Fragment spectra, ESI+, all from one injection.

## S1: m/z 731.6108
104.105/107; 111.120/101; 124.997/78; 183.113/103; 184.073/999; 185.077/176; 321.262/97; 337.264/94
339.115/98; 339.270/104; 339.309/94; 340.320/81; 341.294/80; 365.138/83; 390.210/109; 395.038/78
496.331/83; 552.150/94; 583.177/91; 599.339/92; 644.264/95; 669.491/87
Best ion formula, uncertain: C41H84N2O6P+. A better scan would help confirm this. (p = 0.77). It comes off at 371 s.

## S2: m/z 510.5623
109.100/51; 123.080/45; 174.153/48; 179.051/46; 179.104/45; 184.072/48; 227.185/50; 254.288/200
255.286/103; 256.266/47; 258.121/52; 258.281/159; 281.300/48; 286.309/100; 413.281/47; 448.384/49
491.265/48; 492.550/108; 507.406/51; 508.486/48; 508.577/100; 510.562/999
Losses from the precursor: H2O to 492.550. Best ion formula, uncertain: C34H72NO+. A better scan would help confirm this. It comes off at 529 s.

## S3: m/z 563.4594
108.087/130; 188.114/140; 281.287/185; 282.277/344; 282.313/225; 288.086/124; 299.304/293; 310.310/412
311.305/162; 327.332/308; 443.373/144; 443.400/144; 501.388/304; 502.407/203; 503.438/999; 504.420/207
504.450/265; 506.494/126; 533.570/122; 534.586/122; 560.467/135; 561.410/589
Losses from the precursor: C2H4O2 to 503.438. It comes off at 593 s.

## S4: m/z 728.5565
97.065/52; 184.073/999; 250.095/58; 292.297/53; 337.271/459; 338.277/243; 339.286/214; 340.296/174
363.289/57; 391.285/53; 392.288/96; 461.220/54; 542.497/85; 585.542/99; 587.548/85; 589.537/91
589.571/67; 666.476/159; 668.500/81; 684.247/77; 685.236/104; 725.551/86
Composition C41H79NO7P+; not identified further. It comes off at 518 s.

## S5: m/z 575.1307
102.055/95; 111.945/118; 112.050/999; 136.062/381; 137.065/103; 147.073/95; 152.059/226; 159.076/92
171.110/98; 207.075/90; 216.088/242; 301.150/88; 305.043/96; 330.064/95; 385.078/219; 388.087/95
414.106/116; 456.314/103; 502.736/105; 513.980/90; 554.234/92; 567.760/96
By mass alone: 159.076 C6H11N2O3+, 112.050 C4H6N3O+, 102.055 C4H8NO2+. It comes off at 157 s.

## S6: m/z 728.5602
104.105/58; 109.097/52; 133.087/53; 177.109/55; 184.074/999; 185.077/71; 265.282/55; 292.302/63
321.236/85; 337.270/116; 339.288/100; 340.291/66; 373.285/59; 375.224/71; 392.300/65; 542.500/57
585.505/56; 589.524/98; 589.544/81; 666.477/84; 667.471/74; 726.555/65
Best ion formula, uncertain: C41H79NO7P+. (p = 0.64). It comes off at 423 s.

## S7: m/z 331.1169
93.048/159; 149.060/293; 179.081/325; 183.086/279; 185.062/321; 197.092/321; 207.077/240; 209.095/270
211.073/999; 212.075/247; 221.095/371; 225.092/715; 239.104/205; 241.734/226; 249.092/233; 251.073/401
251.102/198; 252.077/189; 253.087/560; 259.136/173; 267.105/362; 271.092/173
Likely formula C18H18O6 ([M+H]+, ion C18H19O6+). Much of the strong signal is not assigned to this ion. It comes off at 232 s.

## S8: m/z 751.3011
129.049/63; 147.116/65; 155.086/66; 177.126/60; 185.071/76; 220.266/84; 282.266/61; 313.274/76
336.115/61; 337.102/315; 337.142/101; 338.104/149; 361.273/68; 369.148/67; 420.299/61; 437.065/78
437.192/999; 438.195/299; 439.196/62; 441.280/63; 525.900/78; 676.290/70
By mass alone: 155.086 C12H11+, 147.116 C11H15+. It comes off at 346 s.

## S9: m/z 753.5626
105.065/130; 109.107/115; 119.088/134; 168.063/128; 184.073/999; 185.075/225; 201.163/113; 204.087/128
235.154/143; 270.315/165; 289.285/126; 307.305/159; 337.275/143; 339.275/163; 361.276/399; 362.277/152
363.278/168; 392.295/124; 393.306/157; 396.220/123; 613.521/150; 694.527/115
Best ion formula, uncertain: C43H79NO7P+. The selected precursor is its M+1 isotope peak. (p = 0.60). It comes off at 434 s.

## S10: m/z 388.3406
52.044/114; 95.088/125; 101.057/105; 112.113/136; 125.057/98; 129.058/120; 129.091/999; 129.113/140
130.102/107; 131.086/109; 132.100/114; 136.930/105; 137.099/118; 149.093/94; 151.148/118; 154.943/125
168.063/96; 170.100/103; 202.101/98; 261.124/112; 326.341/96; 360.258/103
Best ion formula, uncertain: C22H46NO4+. A better scan would help confirm this. It comes off at 395 s.

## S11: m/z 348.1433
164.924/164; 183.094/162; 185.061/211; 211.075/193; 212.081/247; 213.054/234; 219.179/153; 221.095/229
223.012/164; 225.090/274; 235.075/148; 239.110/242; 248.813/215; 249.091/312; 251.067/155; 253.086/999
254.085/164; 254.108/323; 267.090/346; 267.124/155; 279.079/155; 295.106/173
Best ion formula, uncertain: C18H22NO6+. It comes off at 231 s.

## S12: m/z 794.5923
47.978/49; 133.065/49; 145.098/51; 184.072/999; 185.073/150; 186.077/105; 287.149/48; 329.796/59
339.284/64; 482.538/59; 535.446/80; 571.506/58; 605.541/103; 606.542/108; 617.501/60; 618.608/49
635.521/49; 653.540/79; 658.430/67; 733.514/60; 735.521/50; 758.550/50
Peaks explained: 606.542 C38H72NO4+, 184.072 C5H15NO4P+. Best ion formula, uncertain: C42H85NO10P+. Class: Glycerophospholipids. (p = 0.87). It comes off at 472 s.

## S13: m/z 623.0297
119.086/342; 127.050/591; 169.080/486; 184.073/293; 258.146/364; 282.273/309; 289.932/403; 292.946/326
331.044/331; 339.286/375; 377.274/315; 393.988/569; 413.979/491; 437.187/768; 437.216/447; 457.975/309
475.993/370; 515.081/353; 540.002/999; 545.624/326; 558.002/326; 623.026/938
By mass alone: 127.050 C5H7N2O2+, 119.086 C9H11+. It comes off at 333 s.

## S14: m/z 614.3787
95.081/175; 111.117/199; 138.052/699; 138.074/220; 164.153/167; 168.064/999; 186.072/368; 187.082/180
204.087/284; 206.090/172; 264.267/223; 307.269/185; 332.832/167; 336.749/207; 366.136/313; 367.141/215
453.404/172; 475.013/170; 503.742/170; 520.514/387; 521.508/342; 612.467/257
By mass alone: 111.117 C8H15+. It comes off at 512 s.

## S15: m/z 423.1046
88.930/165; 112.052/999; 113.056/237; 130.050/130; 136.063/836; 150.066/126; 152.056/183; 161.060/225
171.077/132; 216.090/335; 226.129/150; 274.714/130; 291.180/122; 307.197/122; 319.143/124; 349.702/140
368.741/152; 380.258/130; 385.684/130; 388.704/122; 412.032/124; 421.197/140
By mass alone: 130.050 C5H8NO3+. It comes off at 151 s.

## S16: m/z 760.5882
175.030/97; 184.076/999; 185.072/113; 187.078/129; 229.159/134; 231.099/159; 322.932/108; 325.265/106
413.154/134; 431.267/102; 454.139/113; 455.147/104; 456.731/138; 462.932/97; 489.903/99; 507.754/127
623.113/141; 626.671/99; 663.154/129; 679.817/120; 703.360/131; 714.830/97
Likely formula C42H82NO8P ([M+H]+, ion C42H83NO8P+). (p = 0.74). It comes off at 264 s.

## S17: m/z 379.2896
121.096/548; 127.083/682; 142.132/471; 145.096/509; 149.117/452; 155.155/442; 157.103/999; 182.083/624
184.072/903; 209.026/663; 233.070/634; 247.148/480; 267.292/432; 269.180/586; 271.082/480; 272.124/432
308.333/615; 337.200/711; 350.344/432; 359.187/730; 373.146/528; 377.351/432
By mass alone: 149.117 C7H17O3+, 121.096 C4H13N2O2+. It comes off at 434 s.

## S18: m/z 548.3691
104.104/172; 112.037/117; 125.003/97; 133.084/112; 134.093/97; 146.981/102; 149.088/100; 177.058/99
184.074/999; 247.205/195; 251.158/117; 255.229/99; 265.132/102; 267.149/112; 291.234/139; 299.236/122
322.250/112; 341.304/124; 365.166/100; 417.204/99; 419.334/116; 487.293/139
Assigned ions: 341.304 C21H41O3+, 299.236 C21H31O+, 247.205 C17H27O+, 184.074 C5H15NO4P+. Best ion formula, uncertain: C28H55NO7P+. (p = 0.54). It comes off at 395 s.

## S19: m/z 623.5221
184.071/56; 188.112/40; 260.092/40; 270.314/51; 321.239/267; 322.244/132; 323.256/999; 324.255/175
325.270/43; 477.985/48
Composition C36H72NaO6+; not identified further. A better scan would help confirm this. (p = 0.92). It comes off at 416 s.

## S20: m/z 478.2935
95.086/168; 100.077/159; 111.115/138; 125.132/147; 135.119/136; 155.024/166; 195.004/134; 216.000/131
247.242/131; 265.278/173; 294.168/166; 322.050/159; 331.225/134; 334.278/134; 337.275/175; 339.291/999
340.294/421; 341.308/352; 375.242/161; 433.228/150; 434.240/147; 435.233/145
Losses from the precursor: C2H8NO4P to 337.275. Best ion formula, uncertain: C23H45NO7P+. A better scan would help confirm this. (p = 0.85). It comes off at 364 s.

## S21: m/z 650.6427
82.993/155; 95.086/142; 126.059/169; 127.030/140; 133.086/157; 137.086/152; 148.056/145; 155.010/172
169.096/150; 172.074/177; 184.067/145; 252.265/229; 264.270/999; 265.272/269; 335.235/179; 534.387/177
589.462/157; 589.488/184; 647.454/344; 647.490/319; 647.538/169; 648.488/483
Best ion formula, uncertain: C42H84NO3+. Much of the strong signal is not assigned to this ion. It comes off at 573 s.

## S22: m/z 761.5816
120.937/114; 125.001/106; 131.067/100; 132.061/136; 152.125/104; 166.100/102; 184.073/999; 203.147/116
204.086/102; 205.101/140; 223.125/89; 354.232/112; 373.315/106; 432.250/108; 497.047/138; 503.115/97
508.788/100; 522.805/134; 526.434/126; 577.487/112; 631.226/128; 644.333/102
Best ion formula, uncertain: C41H82N2O8P+. It comes off at 277 s.

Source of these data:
Species named by the depositors: Pseudomonas aeruginosa group
Mass spectrometer: maXis
Material: sputum culture in artificial CF medium
Setting: pH 7
Health: cystic fibrosis
Project: WinCF pH Experiments
Repository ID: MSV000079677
